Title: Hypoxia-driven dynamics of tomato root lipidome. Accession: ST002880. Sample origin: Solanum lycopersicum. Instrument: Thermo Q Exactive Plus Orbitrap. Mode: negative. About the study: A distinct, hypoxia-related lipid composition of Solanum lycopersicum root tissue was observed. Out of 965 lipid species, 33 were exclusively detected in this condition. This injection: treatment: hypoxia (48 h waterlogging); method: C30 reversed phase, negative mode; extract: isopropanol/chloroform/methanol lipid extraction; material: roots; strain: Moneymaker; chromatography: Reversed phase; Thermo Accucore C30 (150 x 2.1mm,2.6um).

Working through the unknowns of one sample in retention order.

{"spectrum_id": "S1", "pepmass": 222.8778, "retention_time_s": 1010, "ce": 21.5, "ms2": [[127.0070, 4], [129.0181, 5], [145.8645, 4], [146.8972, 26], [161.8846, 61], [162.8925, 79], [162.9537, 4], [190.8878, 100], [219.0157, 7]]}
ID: Reads as inorganic or metal-containing ion. Confidence 0.80.

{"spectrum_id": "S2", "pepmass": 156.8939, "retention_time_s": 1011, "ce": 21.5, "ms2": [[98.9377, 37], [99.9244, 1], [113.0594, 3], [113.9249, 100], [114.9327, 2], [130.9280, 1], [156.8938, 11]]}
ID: Reads as inorganic or metal-containing ion. Confidence 0.80. The spectrum may be mixed.

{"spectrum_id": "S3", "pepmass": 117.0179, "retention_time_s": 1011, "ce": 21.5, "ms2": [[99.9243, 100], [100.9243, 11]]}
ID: Reads as inorganic or metal-containing ion. A better scan would help confirm this. Confidence 0.78. The spectrum may be mixed.

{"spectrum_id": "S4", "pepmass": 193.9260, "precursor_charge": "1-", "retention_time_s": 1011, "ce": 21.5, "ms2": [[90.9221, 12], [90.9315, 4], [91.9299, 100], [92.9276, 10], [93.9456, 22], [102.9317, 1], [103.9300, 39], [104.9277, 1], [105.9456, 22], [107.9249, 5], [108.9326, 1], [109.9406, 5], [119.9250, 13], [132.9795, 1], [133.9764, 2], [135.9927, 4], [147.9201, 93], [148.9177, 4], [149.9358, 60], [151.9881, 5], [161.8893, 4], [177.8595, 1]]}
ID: Reads as inorganic or metal-containing ion. Confidence 0.80.

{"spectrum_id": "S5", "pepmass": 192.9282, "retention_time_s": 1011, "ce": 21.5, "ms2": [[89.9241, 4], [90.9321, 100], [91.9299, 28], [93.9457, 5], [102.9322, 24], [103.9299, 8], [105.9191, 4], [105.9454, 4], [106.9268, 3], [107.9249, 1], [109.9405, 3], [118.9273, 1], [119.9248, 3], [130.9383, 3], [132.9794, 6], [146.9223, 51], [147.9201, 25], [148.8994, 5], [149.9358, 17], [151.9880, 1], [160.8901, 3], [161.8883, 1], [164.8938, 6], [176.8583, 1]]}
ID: Reads as inorganic or metal-containing ion. Confidence 0.80.

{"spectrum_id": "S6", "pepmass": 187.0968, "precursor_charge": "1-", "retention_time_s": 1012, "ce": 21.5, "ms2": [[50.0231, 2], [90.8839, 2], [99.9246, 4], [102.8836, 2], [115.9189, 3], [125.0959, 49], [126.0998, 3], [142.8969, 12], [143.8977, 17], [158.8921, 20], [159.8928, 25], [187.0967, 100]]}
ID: Reads as inorganic or metal-containing ion. A better scan would help confirm this. Confidence 0.78.

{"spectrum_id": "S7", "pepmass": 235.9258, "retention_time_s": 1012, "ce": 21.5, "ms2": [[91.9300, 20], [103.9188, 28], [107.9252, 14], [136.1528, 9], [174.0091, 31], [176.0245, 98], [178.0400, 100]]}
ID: Reads as inorganic or metal-containing ion. A better scan would help confirm this. Confidence 0.78.

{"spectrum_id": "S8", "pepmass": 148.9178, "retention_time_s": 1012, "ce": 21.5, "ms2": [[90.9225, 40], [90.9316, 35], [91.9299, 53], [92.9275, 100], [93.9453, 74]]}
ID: Reads as inorganic or metal-containing ion. Confidence 0.80.

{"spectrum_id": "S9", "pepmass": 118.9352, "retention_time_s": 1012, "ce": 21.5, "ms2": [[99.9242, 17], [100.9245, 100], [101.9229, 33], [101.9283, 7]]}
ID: Reads as inorganic or metal-containing ion. A better scan would help confirm this. Confidence 0.78. The spectrum may be mixed.

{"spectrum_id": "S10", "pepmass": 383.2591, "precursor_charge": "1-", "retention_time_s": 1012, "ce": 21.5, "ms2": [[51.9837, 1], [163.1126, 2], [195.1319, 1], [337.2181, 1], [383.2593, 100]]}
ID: Ion formula probably C25H35O3-. Confidence 0.90.
Structure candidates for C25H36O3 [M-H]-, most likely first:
0.17 CCOC(c1cc(C)cc(C(C)(C)C)c1O)c1cc(C)cc(C(C)(C)C)c1O
0.83 something else
Peak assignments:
383.2593 = C25H35O3- precursor
337.2181 = C23H29O2- (loss of C2H6O)
163.1126 = C11H15O-

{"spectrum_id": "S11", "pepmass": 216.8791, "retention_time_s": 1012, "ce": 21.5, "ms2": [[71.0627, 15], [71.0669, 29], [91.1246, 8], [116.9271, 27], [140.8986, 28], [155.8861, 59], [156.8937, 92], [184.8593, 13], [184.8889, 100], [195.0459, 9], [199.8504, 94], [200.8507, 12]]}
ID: Reads as inorganic or metal-containing ion. Confidence 0.80. The spectrum may be mixed.

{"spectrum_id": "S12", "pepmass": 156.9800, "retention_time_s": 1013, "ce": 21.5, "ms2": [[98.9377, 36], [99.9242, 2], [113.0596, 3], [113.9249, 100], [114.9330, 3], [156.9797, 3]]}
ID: Reads as inorganic or metal-containing ion. Confidence 0.80.

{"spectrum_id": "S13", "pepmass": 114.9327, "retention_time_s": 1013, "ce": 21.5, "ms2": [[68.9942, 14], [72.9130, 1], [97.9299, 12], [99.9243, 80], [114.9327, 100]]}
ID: Reads as inorganic or metal-containing ion. A better scan would help confirm this. Confidence 0.78.

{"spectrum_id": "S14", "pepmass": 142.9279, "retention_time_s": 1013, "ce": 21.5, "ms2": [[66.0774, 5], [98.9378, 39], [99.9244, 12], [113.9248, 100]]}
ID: Reads as inorganic or metal-containing ion. Confidence 0.80.

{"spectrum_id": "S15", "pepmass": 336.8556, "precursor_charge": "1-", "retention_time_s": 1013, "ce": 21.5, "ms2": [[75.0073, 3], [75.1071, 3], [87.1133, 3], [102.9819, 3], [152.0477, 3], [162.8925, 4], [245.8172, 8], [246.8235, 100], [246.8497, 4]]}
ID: Reads as inorganic or metal-containing ion. Confidence 0.80.

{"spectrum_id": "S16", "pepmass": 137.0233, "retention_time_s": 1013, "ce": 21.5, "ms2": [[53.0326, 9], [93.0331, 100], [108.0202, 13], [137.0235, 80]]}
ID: Reads as inorganic or metal-containing ion. A better scan would help confirm this. Confidence 0.78. The spectrum may be mixed.

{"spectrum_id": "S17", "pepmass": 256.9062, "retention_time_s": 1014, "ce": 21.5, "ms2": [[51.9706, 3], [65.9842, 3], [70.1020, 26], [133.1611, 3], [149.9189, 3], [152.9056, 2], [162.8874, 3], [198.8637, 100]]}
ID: Reads as inorganic or metal-containing ion. Confidence 0.80.

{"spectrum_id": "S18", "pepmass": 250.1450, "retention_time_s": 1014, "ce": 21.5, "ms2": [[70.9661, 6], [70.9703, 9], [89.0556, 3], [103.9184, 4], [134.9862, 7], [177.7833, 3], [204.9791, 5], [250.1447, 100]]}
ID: Reads as inorganic or metal-containing ion. A better scan would help confirm this. Confidence 0.78.

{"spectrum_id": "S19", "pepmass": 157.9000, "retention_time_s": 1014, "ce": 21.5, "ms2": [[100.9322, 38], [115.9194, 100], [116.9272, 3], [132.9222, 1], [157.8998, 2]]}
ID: Reads as inorganic or metal-containing ion. Confidence 0.80.
